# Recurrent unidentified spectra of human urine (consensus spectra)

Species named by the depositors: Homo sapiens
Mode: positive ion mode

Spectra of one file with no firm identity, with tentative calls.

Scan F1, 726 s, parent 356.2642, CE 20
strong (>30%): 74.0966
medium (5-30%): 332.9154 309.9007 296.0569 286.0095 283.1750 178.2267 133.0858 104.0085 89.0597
Low-mass fragments fit 133.0858 C6H13O3+, 89.0597 C4H9O2+, 74.0966 C4H12N+.

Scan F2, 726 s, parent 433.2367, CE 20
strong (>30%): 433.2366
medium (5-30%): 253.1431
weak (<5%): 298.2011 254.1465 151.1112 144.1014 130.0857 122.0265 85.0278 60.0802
C20H37N2O6S+; most likely C20H36N2O6S as [M+H]+. No structure assigned. (p = 0.72).
Fragment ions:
- 60.0802 C3H10N+
- 85.0278 C4H5O2+
- 122.0265 C3H8NO2S+
- 130.0857 C6H12NO2+
- 144.1014 C7H14NO2+
- 151.1112 C10H15O+
- 253.1431 C14H21O4+
- 298.2011 C16H28NO4+
- 433.2366 C20H37N2O6S+ precursor
Possible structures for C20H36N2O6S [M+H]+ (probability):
- CCCCCC=CC(CC(=O)OC(CC(=O)[O-])C[N+](C)(C)C)SCC(N)C(=O)O (in silico) 10%
- CCCCCC=CC(CC(=O)OC(CCC(=O)[O-])[N+](C)(C)C)SCC(N)C(=O)O (in silico) 5%
- not listed 85%

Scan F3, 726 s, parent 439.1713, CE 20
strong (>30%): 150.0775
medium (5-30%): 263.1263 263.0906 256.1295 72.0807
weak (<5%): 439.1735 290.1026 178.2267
Low-mass fragments fit 150.0775 C6H8N5+, 72.0807 C4H10N+.

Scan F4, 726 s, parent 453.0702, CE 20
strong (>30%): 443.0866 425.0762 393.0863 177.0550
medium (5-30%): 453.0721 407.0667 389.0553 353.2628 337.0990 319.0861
Precursor loses CO to 425.0762, CH2O2 + H2O to 389.0553.

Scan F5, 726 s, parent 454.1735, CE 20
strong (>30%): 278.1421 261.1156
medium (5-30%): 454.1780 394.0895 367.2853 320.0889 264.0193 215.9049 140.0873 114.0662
Precursor loses C6H8O6 to 278.1421. Low-mass fragments fit 114.0662 C4H8N3O+.

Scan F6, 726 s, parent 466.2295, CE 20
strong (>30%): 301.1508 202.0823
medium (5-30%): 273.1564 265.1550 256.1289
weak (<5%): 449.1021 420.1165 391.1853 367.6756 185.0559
C21H32N5O7+; most likely C21H31N5O7 as [M+H]+. No structure assigned. Likely class: Polypeptides. A better scan would help confirm this. (p = 0.91).
Fragment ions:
- 202.0823 C7H12N3O4+
- 256.1289 C11H18N3O4+
- 265.1550 C14H21N2O3+
- 273.1564 C11H21N4O4+
- 301.1508 C12H21N4O5+
Possible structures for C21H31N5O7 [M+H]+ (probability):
- CC(C)C(NC(=O)C(CC(N)=O)NC(=O)C(N)CO)C(=O)NC(Cc1ccccc1)C(=O)O (in silico) 17%
- not listed 83%

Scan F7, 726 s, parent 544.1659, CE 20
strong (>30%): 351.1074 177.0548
Unknown.

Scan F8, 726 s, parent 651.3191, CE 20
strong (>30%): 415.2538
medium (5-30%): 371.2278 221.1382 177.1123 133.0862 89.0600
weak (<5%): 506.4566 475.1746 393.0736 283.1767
Low-mass fragments fit 133.0862 C6H13O3+, 89.0600 C4H9O2+. Often a marker: 133.0862 (polyethylene glycol unit), 89.0600 (polyethylene glycol unit); isomers are possible.

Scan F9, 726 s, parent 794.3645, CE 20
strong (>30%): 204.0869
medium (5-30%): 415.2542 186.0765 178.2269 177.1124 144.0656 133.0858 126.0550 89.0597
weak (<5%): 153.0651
Low-mass fragments fit 144.0656 C6H10NO3+, 133.0858 C6H13O3+, 126.0550 C6H8NO2+, 89.0597 C4H9O2+.

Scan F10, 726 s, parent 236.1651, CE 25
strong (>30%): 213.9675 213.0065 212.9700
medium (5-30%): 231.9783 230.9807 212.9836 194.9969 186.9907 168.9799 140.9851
No confident match or formula.

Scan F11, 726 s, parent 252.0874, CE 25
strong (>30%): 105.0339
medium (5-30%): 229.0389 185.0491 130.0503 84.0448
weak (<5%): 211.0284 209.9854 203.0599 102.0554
Tentative formulas, best first: C12H14NO5+ (score 0.56, explains 49%). The first would be C12H13NO5 as [M+H]+. Assuming C12H14NO5+: fragment formulas: 130.0503 C5H8NO3+, 105.0339 C7H5O+, 84.0448 C4H6NO+. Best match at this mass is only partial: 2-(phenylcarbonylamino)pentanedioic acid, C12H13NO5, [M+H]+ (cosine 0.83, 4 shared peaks).

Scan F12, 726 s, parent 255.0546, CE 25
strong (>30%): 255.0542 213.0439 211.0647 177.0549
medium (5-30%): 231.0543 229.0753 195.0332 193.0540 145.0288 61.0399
Precursor loses C2H2O to 213.0439, CO2 to 211.0647, C2H4O2 to 195.0332.

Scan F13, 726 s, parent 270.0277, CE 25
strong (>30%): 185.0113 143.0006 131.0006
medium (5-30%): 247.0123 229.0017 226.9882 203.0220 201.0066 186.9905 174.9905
Tentative formulas, best first: C10H9ClN3O4+ (score 0.13, explains 68%).

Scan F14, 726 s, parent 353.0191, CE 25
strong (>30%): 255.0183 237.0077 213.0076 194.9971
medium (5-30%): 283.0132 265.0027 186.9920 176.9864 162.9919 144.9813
Reads as metal adduct ion. (p = 0.63)

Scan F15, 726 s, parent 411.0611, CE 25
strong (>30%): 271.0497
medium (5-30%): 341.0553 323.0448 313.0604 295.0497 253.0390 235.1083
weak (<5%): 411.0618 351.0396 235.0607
Tentative formulas, best first: C15H15N4O8S+ (score 0.64, explains 94%). The first would be C15H14N4O8S as [M+H]+. Assuming C15H15N4O8S+: fragment formulas: 351.0396 C13H11N4O6S+, 341.0553 C12H13N4O6S+, 323.0448 C12H11N4O5S+, 313.0604 C11H13N4O5S+, 295.0497 C11H11N4O4S+, 271.0497 C9H11N4O4S+, 235.1083 C12H15N2O3+, 235.0607 C12H11O5+.

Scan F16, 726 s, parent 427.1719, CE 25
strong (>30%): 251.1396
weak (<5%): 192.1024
Precursor loses C6H8O6 to 251.1396. Tentative formulas, best first: C19H27N2O9+ (score 0.89, explains 100%). The first would be C19H26N2O9 as [M+H]+. Assuming C19H27N2O9+: fragments: 251.1396 C13H19N2O3+, 192.1024 C11H14NO2+.

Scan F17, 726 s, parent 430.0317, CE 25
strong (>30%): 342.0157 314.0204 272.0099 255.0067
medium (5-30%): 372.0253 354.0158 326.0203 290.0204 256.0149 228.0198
Unassigned.

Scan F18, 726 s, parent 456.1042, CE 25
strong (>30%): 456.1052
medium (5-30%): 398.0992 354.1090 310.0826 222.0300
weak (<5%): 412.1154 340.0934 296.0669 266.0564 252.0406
Precursor loses CO2 to 412.1154. Tentative formulas, best first: C21H18N3O9+ (score 0.84, explains 90%). The first would be C21H17N3O9 as [M+H]+. Assuming C21H18N3O9+: main product ions: 412.1154 C20H18N3O7+, 398.0992 C19H16N3O7+, 354.1090 C18H16N3O5+, 340.0934 C17H14N3O5+, 310.0826 C16H12N3O4+, 296.0669 C15H10N3O4+, 266.0564 C14H8N3O3+.

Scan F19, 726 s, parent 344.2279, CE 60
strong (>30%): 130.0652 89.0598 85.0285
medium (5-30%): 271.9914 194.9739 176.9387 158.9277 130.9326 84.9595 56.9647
Tentative composition C14H34NO8+. (p = 0.90).
Fragment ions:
- 85.0285 C4H5O2+
- 89.0598 C4H9O2+

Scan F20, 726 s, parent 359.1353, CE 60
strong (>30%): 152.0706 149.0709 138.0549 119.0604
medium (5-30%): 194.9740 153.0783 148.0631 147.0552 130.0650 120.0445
Tentative composition C17H19N4O5+. (p = 0.58).
Fragment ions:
- 119.0604 C7H7N2+
- 120.0445 C7H6NO+
- 130.0650 C9H8N+
- 138.0549 C7H8NO2+
- 147.0552 C8H7N2O+
- 149.0709 C8H9N2O+
- 152.0706 C8H10NO2+

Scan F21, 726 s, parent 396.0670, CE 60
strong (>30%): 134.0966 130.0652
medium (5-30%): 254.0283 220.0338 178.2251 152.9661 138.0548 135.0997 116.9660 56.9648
Low-mass fragments fit 138.0548 C7H8NO2+, 134.0966 C9H12N+, 130.0652 C9H8N+. Often a marker: 130.0652 (indole methylene); isomers are possible.

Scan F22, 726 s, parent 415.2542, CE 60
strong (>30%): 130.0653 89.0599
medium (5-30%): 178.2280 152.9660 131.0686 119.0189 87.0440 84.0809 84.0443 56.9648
[M+H]+ of C18H38O10; a weak lead is Nonaethylene glycol, OCCOCCOCCOCCOCCOCCOCCOCCOCCO or something close to it. Much of the strong signal is not assigned to this ion.

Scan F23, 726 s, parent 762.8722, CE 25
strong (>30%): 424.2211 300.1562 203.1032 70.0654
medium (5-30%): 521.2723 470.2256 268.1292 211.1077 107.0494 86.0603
Low-mass fragments fit 107.0494 C7H7O+, 86.0603 C4H8NO+, 70.0654 C4H8N+. Often a marker: 70.0654 (proline immonium); isomers are possible.

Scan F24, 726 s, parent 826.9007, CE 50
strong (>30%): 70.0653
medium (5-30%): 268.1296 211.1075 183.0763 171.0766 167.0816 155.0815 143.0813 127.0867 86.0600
Low-mass fragments fit 171.0766 C7H11N2O3+, 167.0816 C8H11N2O2+, 155.0815 C7H11N2O2+, 143.0813 C6H11N2O2+, 127.0867 C6H11N2O+, 86.0600 C4H8NO+, 70.0653 C4H8N+. Often a marker: 70.0653 (proline immonium); isomers are possible.

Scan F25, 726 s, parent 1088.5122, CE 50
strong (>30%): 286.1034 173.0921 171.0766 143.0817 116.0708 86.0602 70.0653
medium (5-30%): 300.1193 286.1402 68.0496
Low-mass fragments fit 173.0921 C7H13N2O3+, 171.0766 C7H11N2O3+, 143.0817 C6H11N2O2+, 116.0708 C5H10NO2+, 86.0602 C4H8NO+, 70.0653 C4H8N+, 68.0496 C4H6N+. Often a marker: 70.0653 (proline immonium); isomers are possible.

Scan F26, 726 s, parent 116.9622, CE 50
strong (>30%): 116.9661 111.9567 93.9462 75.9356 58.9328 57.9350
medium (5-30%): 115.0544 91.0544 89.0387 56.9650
Reads as inorganic or metal-containing ion. (p = 0.80)

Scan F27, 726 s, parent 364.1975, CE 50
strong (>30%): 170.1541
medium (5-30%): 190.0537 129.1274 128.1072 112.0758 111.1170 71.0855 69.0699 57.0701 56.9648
C16H30NO8+; most likely C16H29NO8 as [M+H]+. No structure assigned. (p = 0.88).
Fragment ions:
- 57.0701 C4H9+
- 69.0699 C5H9+
- 71.0855 C5H11+
- 111.1170 C8H15+
- 112.0758 C6H10NO+
- 128.1072 C7H14NO+
- 129.1274 C8H17O+
- 170.1541 C10H20NO+

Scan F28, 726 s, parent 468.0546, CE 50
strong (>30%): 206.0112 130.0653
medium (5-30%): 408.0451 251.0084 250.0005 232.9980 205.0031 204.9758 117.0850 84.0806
Low-mass fragments fit 130.0653 C9H8N+, 84.0806 C5H10N+. Often a marker: 130.0653 (indole methylene); isomers are possible.

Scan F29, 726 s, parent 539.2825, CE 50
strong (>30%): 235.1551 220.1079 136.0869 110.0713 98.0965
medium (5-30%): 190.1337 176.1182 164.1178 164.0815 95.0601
Low-mass fragments fit 136.0869 C7H10N3+, 110.0713 C5H8N3+, 98.0965 C6H12N+, 95.0601 C5H7N2+. Often a marker: 110.0713 (histidine immonium); isomers are possible.

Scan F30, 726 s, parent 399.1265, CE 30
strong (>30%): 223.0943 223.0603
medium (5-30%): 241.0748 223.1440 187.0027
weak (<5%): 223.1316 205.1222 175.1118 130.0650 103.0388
Tentative composition C16H24NaO10+. (p = 0.88).
Fragment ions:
- 103.0388 C4H7O3+
- 205.1222 C13H17O2+
- 223.0603 C11H11O5+
- 223.0943 C10H16NaO4+

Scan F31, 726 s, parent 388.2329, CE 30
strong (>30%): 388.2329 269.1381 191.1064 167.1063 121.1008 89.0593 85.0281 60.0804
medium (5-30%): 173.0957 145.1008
C19H34NO7+; most likely C19H33NO7 as [M+H]+. No structure assigned. (p = 0.94).
Fragment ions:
- 60.0804 C3H10N+
- 85.0281 C4H5O2+
- 89.0593 C4H9O2+
- 121.1008 C9H13+
- 145.1008 C11H13+
- 167.1063 C10H15O2+
- 173.0957 C12H13O+
- 191.1064 C12H15O2+
- 269.1381 C14H21O5+
- 388.2329 C19H34NO7+ precursor

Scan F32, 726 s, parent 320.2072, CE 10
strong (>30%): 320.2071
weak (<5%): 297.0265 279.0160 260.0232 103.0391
Tentative composition C15H30NO6+. A better scan would help confirm this.

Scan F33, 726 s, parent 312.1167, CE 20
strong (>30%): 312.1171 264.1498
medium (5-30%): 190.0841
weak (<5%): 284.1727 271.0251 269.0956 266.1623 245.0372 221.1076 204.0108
Tentative formulas, best first: C17H18N3OS+ (score 0.11, explains 32%).

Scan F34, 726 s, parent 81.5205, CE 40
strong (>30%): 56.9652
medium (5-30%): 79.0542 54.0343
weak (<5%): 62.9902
No annotation.
